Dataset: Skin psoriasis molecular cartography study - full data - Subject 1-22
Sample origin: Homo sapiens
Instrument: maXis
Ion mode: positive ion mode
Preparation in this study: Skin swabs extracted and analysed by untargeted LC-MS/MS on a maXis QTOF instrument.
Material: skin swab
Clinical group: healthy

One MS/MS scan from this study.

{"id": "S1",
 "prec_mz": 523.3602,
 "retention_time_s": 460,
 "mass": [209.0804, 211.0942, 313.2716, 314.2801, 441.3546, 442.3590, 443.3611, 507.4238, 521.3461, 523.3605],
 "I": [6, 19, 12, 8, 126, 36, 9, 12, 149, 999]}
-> The ion is C28H52NaO7+. This scan alone may not settle the call.
